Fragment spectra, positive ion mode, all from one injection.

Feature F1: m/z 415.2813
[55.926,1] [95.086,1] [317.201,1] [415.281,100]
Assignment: Tentative composition C24H40NaO4+. RT 5.8 min.

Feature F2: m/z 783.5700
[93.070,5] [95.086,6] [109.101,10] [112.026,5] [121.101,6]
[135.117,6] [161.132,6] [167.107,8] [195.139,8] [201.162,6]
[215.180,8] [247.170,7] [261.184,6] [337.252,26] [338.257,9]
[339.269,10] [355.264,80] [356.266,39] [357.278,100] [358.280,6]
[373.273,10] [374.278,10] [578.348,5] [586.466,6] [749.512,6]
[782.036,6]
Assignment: Low-mass fragments fit 161.132 C12H17+, 135.117 C10H15+, 121.101 C9H13+, 109.101 C8H13+, 95.086 C7H11+, 93.070 C7H9+. RT 5.8 min.

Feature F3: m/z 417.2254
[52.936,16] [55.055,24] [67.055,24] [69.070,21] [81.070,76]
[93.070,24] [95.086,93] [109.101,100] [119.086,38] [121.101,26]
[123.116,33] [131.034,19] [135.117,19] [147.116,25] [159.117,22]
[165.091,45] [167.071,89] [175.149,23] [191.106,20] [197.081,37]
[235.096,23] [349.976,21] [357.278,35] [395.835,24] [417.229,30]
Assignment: Low-mass fragments fit 167.071 C9H11O3+, 159.117 C12H15+, 147.116 C11H15+, 135.117 C10H15+, 131.034 C5H7O4+, 123.116 C9H15+, 121.101 C9H13+, 119.086 C9H11+, 109.101 C8H13+, 95.086 C7H11+, 93.070 C7H9+, 81.070 C6H9+, 69.070 C5H9+, 67.055 C5H7+, 55.055 C4H7+. Formula candidates: C24H33O6+, score 0.22. RT 5.7 min.

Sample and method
Species: Homo sapiens
MS platform: Q Exactive
Preparation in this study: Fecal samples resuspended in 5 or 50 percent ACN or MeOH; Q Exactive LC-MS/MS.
Extract: 5% methanol
Material: feces
Study: Fecal characterization test dataset
Tags: feces
